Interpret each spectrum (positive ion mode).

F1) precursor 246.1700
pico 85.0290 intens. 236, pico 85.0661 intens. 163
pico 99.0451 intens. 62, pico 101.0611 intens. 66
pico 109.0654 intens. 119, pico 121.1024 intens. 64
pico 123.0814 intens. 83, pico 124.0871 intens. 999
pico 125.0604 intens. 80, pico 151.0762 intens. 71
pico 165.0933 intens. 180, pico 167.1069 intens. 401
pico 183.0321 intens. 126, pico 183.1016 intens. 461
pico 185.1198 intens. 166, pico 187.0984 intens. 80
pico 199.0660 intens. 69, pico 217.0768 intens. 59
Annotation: Ion formula probably C12H24NO4+. It comes off at 71 s.

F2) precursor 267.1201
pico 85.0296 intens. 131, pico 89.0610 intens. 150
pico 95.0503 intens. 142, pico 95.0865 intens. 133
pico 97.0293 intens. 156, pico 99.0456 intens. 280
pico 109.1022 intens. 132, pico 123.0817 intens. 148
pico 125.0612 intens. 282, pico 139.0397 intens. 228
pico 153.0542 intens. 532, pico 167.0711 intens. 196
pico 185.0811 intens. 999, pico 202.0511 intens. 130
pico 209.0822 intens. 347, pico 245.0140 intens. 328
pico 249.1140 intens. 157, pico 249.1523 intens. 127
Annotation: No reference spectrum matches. No formula scored well. Low-mass fragments fit 97.0293 C5H5O2+. It comes off at 78 s.

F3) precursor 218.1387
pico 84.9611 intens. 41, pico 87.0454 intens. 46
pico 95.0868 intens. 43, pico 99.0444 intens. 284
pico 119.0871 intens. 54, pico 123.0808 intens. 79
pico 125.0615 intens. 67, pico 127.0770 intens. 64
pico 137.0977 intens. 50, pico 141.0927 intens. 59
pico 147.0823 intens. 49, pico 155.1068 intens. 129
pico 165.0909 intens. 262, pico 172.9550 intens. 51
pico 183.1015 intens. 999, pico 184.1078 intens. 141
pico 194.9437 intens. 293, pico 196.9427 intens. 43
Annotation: C10H20NO4+; most likely C10H16O4 as [M+NH4]+. No structure assigned. A better scan would help confirm this. (p = 0.92). It comes off at 76 s.
Annotated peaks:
  99.0444 C5H7O2+
  155.1068 C9H15O2+
  165.0909 C10H13O2+
  183.1015 C10H15O3+

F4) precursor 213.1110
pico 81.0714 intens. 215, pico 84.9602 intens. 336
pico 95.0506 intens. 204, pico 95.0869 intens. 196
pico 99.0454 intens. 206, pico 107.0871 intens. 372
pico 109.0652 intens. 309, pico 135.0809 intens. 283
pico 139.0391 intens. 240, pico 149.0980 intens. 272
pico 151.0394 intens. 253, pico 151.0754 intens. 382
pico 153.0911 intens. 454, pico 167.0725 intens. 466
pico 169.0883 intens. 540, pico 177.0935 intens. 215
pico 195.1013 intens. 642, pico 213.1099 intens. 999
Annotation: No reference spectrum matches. No formula scored well. Mass differences fit H2O to 195.1013, C2H4O2 to 153.0911. Low-mass fragments fit 139.0391 C7H7O3+, 109.0652 C7H9O+. It comes off at 74 s.

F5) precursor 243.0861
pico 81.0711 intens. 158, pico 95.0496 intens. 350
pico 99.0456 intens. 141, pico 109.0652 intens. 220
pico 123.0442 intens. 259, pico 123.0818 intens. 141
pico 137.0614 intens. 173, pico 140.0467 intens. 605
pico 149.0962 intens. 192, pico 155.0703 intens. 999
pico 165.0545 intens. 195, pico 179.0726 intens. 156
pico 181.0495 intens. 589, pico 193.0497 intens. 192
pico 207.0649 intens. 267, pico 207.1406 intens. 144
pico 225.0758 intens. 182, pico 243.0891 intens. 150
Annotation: Tentatively 2,3-dihydroxy-1-(4-hydroxy-3,5-dimethoxyphenyl)propan-1-one, COc1cc(C(=O)C(O)CO)cc(OC)c1O (C11H14O6, [M+H]+). (p = 0.59). It comes off at 83 s.
Candidates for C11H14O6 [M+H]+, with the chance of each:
  59% 2,3-dihydroxy-1-(4-hydroxy-3,5-dimethoxyphenyl)propan-1-one, COc1cc(C(=O)C(O)CO)cc(OC)c1O
  3% methyl 2-hydroxy-2-(4-hydroxy-3,5-dimethoxyphenyl)acetate, COC(=O)C(O)c1cc(OC)c(O)c(OC)c1
  38% something else
Annotated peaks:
  95.0496 C6H7O+
  109.0652 C7H9O+
  123.0442 C7H7O2+
  140.0467 C7H8O3+•
  155.0703 C8H11O3+
  165.0545 C9H9O3+
  181.0495 C9H9O4+
  193.0497 C10H9O4+
  207.0649 C11H11O4+
  225.0758 C11H13O5+
  243.0891 C11H15O6+ precursor

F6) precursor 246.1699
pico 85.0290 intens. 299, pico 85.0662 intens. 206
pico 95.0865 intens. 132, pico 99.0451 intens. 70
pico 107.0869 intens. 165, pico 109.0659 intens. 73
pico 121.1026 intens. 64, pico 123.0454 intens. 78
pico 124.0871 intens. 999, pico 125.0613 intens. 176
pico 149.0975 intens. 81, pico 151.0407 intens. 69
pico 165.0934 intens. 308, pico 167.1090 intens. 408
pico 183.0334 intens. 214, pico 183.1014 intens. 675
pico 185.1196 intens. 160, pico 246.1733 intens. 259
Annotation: Ion formula probably C12H24NO4+. It comes off at 77 s.

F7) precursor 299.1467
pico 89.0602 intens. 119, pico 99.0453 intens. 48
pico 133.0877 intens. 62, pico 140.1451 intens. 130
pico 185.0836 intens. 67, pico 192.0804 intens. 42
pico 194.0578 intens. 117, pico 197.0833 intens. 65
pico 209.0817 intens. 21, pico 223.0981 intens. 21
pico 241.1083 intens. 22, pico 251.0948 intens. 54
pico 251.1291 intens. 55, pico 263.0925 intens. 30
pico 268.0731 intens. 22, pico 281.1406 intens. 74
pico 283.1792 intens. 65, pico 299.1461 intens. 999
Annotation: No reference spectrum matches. No formula scored well. Low-mass fragments fit 89.0602 C4H9O2+. Often a marker: 89.0602 (polyethylene glycol unit); isomers are possible. It comes off at 81 s.

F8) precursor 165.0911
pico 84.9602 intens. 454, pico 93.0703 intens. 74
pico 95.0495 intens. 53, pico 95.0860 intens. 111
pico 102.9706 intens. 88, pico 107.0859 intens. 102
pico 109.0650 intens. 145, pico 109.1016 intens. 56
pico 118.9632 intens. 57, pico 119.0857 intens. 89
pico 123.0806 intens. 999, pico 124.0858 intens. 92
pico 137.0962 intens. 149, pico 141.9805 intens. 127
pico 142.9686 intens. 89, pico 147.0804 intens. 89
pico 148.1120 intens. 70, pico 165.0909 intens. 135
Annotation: C10H13O2+; most likely C10H12O2 as [M+H]+. No structure assigned. (p = 0.83). It comes off at 78 s.
Annotated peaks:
  93.0703 C7H9+
  95.0495 C6H7O+
  95.0860 C7H11+
  107.0859 C8H11+
  109.0650 C7H9O+
  109.1016 C8H13+
  119.0857 C9H11+
  137.0962 C9H13O+
  147.0804 C10H11O+
  165.0909 C10H13O2+ precursor

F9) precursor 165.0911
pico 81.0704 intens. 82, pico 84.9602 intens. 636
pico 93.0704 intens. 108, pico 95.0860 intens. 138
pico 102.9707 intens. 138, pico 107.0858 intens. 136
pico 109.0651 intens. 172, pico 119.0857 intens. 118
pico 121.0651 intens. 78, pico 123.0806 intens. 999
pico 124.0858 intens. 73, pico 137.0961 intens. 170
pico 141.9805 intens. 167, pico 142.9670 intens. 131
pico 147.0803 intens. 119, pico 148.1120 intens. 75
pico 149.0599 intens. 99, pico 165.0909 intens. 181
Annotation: C10H13O2+; most likely C10H12O2 as [M+H]+. No structure assigned. (p = 0.83). It comes off at 72 s.
Annotated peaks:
  81.0704 C6H9+
  93.0704 C7H9+
  95.0860 C7H11+
  107.0858 C8H11+
  109.0651 C7H9O+
  119.0857 C9H11+
  121.0651 C8H9O+
  137.0961 C9H13O+
  147.0803 C10H11O+
  149.0599 C9H9O2+
  165.0909 C10H13O2+ precursor

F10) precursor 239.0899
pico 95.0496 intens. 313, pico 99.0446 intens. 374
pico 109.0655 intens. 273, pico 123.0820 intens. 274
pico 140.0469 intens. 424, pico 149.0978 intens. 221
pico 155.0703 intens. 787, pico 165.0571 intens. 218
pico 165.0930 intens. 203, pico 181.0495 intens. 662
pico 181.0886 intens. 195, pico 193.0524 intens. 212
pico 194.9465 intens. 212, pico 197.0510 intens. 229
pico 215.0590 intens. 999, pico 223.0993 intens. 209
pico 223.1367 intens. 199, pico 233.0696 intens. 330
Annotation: Ion formula probably C12H15O5+. A better scan would help confirm this. Much of the strong signal is not assigned to this ion. It comes off at 71 s.

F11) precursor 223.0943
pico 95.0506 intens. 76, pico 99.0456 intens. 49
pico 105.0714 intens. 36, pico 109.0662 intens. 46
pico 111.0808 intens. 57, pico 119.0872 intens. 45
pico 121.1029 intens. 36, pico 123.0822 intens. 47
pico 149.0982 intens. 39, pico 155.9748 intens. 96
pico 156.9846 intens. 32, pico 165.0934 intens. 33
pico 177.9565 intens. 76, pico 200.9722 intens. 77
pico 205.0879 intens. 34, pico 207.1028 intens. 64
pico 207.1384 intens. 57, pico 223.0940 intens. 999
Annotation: Ion formula probably C10H16NaO4+. A better scan would help confirm this. It comes off at 74 s.

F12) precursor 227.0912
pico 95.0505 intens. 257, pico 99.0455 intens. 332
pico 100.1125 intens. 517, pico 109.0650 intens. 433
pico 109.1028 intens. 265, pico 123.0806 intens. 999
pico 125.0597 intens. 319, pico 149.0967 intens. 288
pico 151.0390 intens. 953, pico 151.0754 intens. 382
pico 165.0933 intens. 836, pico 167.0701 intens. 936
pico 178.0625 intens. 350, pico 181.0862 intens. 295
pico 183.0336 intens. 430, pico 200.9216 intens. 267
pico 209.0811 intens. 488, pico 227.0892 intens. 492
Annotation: The ion is C11H15O5+. It comes off at 76 s.

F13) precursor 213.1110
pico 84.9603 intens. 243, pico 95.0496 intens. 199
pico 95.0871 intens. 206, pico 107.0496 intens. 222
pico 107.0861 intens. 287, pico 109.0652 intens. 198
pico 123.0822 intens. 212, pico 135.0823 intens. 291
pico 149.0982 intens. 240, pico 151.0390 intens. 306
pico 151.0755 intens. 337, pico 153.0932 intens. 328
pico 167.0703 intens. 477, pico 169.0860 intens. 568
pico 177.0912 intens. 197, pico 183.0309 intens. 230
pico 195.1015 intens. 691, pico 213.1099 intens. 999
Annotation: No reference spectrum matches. No formula scored well. Mass differences fit H2O to 195.1015, 2 H2O to 177.0912, C2H6O to 167.0703. Low-mass fragments fit 109.0652 C7H9O+, 107.0861 C8H11+, 107.0496 C7H7O+, 95.0496 C6H7O+. It comes off at 80 s.

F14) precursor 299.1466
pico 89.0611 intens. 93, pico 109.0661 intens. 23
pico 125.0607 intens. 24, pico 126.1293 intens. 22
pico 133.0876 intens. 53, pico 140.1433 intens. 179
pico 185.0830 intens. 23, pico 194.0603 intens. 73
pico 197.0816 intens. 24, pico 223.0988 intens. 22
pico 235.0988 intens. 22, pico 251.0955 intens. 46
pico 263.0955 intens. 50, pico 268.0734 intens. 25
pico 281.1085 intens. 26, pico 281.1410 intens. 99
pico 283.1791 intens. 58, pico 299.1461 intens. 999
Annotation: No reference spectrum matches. No formula scored well. Low-mass fragments fit 140.1433 C9H18N+. It comes off at 75 s.

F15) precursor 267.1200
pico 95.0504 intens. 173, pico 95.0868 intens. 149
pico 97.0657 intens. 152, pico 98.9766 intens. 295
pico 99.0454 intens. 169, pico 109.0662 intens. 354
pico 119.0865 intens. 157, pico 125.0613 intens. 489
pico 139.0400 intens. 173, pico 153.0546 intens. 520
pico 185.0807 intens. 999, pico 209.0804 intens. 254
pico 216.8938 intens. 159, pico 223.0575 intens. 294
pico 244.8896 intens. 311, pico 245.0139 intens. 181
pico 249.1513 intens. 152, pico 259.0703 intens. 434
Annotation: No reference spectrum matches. No formula scored well. Low-mass fragments fit 97.0657 C6H9O+. It comes off at 72 s.

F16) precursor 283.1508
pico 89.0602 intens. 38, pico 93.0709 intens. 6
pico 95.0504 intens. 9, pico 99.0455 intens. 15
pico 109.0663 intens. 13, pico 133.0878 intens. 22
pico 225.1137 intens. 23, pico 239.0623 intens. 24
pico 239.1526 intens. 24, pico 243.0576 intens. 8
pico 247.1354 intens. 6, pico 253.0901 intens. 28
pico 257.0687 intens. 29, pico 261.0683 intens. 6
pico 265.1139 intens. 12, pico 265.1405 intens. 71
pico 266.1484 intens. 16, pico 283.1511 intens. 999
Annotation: Ion formula probably C13H24NaO5+. A better scan would help confirm this. It comes off at 79 s.

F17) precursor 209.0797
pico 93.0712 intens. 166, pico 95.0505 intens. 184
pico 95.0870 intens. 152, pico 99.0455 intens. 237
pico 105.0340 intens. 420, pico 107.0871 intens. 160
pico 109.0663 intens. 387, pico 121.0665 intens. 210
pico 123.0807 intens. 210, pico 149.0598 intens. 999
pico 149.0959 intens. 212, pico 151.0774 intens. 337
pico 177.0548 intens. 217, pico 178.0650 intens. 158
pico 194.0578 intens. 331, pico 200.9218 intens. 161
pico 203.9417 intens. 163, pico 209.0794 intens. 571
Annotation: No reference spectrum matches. No formula scored well. Mass differences fit CH4O to 177.0548, C2H4O2 to 149.0598. It comes off at 74 s.

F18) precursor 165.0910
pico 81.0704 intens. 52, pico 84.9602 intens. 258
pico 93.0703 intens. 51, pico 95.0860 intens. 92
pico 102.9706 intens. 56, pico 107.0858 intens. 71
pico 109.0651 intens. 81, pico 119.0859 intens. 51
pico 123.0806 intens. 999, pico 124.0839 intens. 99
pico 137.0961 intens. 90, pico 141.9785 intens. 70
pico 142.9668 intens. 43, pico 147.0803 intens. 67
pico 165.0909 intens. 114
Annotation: C10H13O2+; most likely C10H12O2 as [M+H]+. No structure assigned. (p = 0.83). It comes off at 84 s.
Annotated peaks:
  81.0704 C6H9+
  93.0703 C7H9+
  95.0860 C7H11+
  107.0858 C8H11+
  109.0651 C7H9O+
  119.0859 C9H11+
  137.0961 C9H13O+
  147.0803 C10H11O+
  165.0909 C10H13O2+ precursor

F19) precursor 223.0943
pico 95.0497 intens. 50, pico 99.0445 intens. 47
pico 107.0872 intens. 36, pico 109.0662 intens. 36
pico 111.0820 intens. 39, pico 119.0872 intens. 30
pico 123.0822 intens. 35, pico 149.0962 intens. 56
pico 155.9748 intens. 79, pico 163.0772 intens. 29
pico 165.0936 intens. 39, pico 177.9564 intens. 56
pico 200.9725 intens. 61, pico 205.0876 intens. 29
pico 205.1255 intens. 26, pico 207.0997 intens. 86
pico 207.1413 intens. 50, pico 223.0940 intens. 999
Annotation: Ion formula probably C10H16NaO4+. A better scan would help confirm this. It comes off at 80 s.

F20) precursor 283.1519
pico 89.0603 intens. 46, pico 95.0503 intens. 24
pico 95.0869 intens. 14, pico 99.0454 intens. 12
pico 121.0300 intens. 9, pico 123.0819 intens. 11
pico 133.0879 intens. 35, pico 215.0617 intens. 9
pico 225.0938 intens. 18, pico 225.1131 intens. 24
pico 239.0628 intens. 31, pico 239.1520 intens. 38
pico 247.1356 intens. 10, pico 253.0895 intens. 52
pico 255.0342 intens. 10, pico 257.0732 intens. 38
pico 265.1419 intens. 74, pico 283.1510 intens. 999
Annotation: Ion formula probably C13H24NaO5+. A better scan would help confirm this. It comes off at 73 s.

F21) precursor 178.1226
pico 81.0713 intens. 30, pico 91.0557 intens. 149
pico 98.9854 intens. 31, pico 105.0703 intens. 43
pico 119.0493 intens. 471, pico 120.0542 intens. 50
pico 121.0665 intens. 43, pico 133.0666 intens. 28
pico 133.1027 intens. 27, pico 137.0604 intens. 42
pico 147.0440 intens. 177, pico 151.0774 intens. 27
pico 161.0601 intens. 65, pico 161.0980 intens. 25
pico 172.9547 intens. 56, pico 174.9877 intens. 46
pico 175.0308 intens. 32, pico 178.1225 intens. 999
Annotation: The ion is C11H16NO+. It comes off at 74 s.

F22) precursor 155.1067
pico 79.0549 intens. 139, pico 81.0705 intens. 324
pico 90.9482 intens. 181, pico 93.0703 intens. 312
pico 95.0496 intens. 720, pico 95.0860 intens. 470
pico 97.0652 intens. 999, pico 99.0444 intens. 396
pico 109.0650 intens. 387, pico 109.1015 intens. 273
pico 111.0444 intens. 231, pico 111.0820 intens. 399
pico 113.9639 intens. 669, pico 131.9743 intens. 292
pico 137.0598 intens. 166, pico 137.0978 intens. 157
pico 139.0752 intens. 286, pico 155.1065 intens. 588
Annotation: C9H15O2+; most likely C9H14O2 as [M+H]+. No structure assigned. (p = 0.83). It comes off at 73 s.
Annotated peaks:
  79.0549 C6H7+
  81.0705 C6H9+
  93.0703 C7H9+
  95.0496 C6H7O+
  95.0860 C7H11+
  97.0652 C6H9O+
  99.0444 C5H7O2+
  109.0650 C7H9O+
  109.1015 C8H13+
  111.0444 C6H7O2+
  139.0752 C8H11O2+
  155.1065 C9H15O2+ precursor

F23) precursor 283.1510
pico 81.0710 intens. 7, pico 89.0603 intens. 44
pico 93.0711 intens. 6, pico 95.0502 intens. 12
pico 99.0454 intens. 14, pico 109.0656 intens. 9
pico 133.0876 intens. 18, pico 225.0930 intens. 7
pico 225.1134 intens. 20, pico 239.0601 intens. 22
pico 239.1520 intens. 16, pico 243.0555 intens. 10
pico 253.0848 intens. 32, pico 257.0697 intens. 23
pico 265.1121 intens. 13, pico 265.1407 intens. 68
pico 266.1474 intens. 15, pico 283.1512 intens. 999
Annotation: Ion formula probably C13H24NaO5+. A better scan would help confirm this. It comes off at 85 s.

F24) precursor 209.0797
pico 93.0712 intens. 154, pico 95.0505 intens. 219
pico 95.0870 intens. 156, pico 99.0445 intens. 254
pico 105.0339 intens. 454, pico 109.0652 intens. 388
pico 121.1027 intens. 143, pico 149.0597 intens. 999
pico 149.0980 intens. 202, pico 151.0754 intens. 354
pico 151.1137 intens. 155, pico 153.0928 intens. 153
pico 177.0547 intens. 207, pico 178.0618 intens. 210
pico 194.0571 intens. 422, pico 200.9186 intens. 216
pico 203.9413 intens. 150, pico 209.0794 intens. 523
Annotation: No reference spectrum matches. Candidate ion formulas, none certain: C11H13O4+ 0.86. Under C11H13O4+: fragment formulas: 177.0547 C10H9O3+, 151.0754 C9H11O2+, 149.0597 C9H9O2+, 109.0652 C7H9O+, 105.0339 C7H5O+, 99.0445 C5H7O2+. Mass differences fit CH4O to 177.0547, C2H4O2 to 149.0597. It comes off at 80 s.

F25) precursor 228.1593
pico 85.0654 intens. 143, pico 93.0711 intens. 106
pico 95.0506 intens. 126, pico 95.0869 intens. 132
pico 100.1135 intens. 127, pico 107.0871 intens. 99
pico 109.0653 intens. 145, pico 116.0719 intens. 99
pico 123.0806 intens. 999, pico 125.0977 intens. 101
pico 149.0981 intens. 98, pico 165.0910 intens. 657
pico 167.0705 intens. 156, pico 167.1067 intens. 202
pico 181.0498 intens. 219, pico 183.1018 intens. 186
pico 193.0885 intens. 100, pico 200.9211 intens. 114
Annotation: C12H22NO3+; most likely C12H18O3 as [M+NH4]+. No structure assigned. A better scan would help confirm this. (p = 0.87). It comes off at 84 s.
Annotated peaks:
  85.0654 C5H9O+
  109.0653 C7H9O+
  165.0910 C10H13O2+
  167.1067 C10H15O2+
  183.1018 C10H15O3+

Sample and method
Species named by the depositors: Bike
Instrument: Q Exactive
Study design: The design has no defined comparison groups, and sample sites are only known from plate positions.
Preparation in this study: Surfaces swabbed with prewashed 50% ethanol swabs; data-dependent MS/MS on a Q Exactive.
Material: swab of bike, helmet or lock surface
Setting: bike and helmet surfaces
Extract: 50% ethanol swab
Dataset: Wide MS Course Human Habitat Group 1
